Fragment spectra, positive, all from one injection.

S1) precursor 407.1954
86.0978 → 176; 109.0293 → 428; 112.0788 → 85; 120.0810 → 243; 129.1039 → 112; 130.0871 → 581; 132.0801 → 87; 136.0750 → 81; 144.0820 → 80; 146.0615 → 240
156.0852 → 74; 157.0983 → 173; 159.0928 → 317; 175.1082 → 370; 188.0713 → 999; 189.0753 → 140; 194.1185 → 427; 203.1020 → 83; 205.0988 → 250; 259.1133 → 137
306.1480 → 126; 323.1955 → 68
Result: Fragments with one fitting formula: 144.0820 C10H10N+, 130.0871 C6H12NO2+, 109.0293 C6H5O2+. Formula: undetermined. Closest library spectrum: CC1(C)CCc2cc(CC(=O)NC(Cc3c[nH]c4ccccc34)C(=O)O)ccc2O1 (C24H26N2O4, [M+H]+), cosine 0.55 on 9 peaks; too weak to name it. Eluted at 2.8 min.

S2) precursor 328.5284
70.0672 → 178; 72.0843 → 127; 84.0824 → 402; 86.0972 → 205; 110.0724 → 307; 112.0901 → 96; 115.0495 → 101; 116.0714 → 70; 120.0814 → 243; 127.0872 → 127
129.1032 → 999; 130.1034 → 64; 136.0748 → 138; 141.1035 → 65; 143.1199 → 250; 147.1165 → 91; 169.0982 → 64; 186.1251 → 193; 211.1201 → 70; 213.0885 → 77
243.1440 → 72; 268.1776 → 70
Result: Fragments with one fitting formula: 116.0714 C5H10NO2+, 86.0972 C5H12N+. Commonly read as 86.0972 (leucine or isoleucine immonium), though other structures fit. Formula: undetermined. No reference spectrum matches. Eluted at 2.8 min.

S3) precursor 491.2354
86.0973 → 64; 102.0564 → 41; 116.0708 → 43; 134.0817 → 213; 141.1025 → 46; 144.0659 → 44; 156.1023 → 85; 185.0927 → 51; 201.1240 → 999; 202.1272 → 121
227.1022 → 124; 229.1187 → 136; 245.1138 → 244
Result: Fragments with one fitting formula: 134.0817 C5H12NO3+, 86.0973 C5H12N+. Formula: undetermined. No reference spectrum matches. Eluted at 2.6 min.

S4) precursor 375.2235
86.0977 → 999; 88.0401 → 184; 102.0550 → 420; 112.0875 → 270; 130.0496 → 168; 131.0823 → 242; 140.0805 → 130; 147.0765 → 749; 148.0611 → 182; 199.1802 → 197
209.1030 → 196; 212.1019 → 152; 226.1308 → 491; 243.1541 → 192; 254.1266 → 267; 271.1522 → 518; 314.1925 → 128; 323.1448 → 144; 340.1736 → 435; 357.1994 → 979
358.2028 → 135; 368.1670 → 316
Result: Fragments with one fitting formula: 147.0765 C5H11N2O3+, 130.0496 C5H8NO3+, 102.0550 C4H8NO2+, 88.0401 C3H6NO2+, 86.0977 C5H12N+. Commonly read as 86.0977 (leucine or isoleucine immonium), though other structures fit. Formula: undetermined. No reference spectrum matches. Eluted at 2.4 min.

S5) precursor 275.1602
69.0713 → 120; 72.0824 → 43; 84.0815 → 74 C5H10N+ loss of C7H13NO5; 86.0974 → 999 C5H12N+ loss of C7H11NO5; 87.1011 → 63; 88.0405 → 63 C3H6NO2+ loss of C9H17NO3; 102.0549 → 190 C4H8NO2+ loss of C8H15NO3; 110.0717 → 105; 113.0745 → 47; 116.0710 → 248 C5H10NO2+ loss of C7H13NO3
120.0810 → 201; 127.0852 → 44; 132.0807 → 47 C9H10N+ loss of C3H13NO5; 136.0764 → 82; 155.0807 → 49; 162.0752 → 215; 169.1085 → 72; 170.1087 → 41; 186.1324 → 61; 197.1041 → 44
214.1345 → 57; 215.1304 → 40
Result: C12H23N2O5+; most likely C12H22N2O5 as [M+H]+. No structure assigned. Class: Carboxylic acids and derivatives. Eluted at 2.4 min.

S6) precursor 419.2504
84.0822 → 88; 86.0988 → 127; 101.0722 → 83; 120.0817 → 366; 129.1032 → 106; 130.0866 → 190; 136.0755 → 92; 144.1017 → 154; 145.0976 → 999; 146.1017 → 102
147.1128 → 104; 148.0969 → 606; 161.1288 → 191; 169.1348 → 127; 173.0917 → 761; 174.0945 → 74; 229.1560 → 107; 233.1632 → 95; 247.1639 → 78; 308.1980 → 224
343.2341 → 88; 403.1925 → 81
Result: Fragments with one fitting formula: 169.1348 C9H17N2O+, 148.0969 C6H14NO3+, 147.1128 C6H15N2O2+, 145.0976 C6H13N2O2+, 101.0722 C4H9N2O+. Formula: undetermined. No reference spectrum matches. Eluted at 2.7 min.

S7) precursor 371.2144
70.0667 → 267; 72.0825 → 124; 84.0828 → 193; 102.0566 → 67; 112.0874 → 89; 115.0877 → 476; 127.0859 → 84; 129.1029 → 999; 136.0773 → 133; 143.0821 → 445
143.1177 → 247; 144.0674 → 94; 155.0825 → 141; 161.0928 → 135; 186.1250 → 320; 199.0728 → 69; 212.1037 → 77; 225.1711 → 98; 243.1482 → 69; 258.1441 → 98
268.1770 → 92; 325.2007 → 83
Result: Fragments with one fitting formula: 143.0821 C6H11N2O2+, 115.0877 C5H11N2O+. Formula: undetermined. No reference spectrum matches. Eluted at 2.7 min.

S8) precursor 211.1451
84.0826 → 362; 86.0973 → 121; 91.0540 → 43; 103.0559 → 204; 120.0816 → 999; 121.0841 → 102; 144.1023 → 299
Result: Fragments with one fitting formula: 86.0973 C5H12N+. Formula: undetermined. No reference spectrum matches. Eluted at 2.7 min.

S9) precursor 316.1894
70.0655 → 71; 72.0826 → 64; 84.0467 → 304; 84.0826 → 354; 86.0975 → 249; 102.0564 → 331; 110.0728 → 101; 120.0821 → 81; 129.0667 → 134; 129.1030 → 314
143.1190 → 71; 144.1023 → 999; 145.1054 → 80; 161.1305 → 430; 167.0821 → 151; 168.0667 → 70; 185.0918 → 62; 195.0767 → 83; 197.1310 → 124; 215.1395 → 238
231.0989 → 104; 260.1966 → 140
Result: Tentative composition C19H26NO3+. The call may need more than this one scan. Much of the strong signal is not assigned to this ion. Eluted at 2.8 min.

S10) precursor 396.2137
134.0814 → 120 C5H12NO3+; 136.0762 → 999; 137.0791 → 94; 235.1442 → 167 C13H19N2O2+ loss of C6H11NO4
Result: C19H30N3O6+; most likely C19H29N3O6 as [M+H]+. No structure assigned. Class: Carboxylic acids and derivatives. Eluted at 2.5 min.

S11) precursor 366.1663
84.0458 → 72; 102.0556 → 90 C4H8NO2+; 120.0811 → 999; 121.0851 → 80; 177.0545 → 59 C10H9O3+ loss of C7H15N3O3; 186.0918 → 171 C12H12NO+ loss of C5H12N2O5; 189.0733 → 41; 204.1019 → 101 C12H14NO2+ loss of C5H10N2O4; 231.1137 → 235 C13H15N2O2+ loss of C4H9NO4; 237.1248 → 56 C12H17N2O3+ loss of C5H7NO3
249.1237 → 213 C13H17N2O3+ loss of C4H7NO3
Result: [M+H]+ of C17H23N3O6; a weak lead is Glu-Phe-Ala, CC(NC(=O)C(Cc1ccccc1)NC(=O)C(N)CCC(=O)O)C(=O)O or something close to it. Class: Polypeptides. Eluted at 2.5 min.
Structure candidates for C17H23N3O6 [M+H]+, most likely first: 0.51 Glu-Phe-Ala, CC(NC(=O)C(Cc1ccccc1)NC(=O)C(N)CCC(=O)O)C(=O)O | 0.49 not listed

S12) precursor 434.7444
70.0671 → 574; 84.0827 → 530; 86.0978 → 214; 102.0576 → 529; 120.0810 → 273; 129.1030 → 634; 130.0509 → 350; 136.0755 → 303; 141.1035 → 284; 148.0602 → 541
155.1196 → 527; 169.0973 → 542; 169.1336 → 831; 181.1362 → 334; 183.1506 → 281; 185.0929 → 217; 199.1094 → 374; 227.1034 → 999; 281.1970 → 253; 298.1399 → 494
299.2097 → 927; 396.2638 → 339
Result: Fragments with one fitting formula: 141.1035 C7H13N2O+, 130.0509 C5H8NO3+. Formula: undetermined. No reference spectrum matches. Eluted at 2.8 min.

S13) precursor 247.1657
70.0677 → 75; 74.0617 → 80; 84.0447 → 58 C4H6NO+ loss of C7H17NO3; 84.0816 → 84 C5H10N+ loss of C6H13NO4; 86.0973 → 376 C5H12N+ loss of C6H11NO4; 91.0544 → 43 C7H7+ loss of C4H16N2O4; 95.0605 → 41 C5H7N2+ loss of C6H16O4; 103.0569 → 158; 110.0723 → 122; 120.0810 → 999
136.0771 → 145; 138.0658 → 42; 141.1031 → 43 C7H13N2O+ loss of C4H10O3; 142.1245 → 45; 144.1008 → 119; 146.1181 → 189 C7H16NO2+ loss of C4H7NO2; 156.0780 → 90; 172.1095 → 62; 187.1407 → 50; 209.1027 → 78
227.1128 → 64
Result: C11H23N2O4+; most likely C11H22N2O4 as [M+H]+. No structure assigned. Class: Carboxylic acids and derivatives. Eluted at 2.7 min.

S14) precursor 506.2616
70.0671 → 124; 86.0969 → 100 C5H12N+; 102.0572 → 52; 120.0817 → 52; 136.0754 → 558; 147.0771 → 591 C5H11N2O3+; 169.1338 → 363 C9H17N2O+; 170.1363 → 75; 197.1289 → 380 C10H17N2O2+; 198.1319 → 94
233.0959 → 58 C17H13O+; 233.1291 → 999 C13H17N2O2+; 234.1329 → 79; 261.1243 → 453 C14H17N2O3+; 262.1233 → 88 C18H16NO+; 286.1408 → 101 C12H20N3O5+; 293.1133 → 183 C14H17N2O5+; 310.1396 → 468 C14H20N3O5+ loss of C10H16N2O2; 311.1433 → 78; 407.1931 → 579 C19H27N4O6+ loss of C5H9NO
408.1964 → 101; 506.2602 → 253
Result: Tentative composition C24H36N5O7+. Eluted at 2.5 min.

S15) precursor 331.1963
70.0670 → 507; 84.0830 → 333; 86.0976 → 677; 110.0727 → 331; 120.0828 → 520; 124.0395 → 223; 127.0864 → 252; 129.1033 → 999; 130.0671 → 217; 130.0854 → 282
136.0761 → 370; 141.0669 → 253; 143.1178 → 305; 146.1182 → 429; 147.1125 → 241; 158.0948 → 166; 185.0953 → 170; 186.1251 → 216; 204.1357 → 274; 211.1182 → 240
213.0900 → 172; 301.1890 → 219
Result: Fragments with one fitting formula: 147.1125 C6H15N2O2+, 86.0976 C5H12N+. Commonly read as 86.0976 (leucine or isoleucine immonium), though other structures fit. Formula: undetermined. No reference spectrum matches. Eluted at 2.8 min.

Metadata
Source given for the study: food metagenome
MS platform: maXis
Sample: food category: food_source_plant; setting: solid material, frozen; material: Kiwi_fruit_raw; extract: ethanol-water (19:1); method: C18 reverse phase UHPLC, ESI positive, Bruker maXis impact HD
Dataset: GFOP - Food - Beverage - Data set 1
Tags: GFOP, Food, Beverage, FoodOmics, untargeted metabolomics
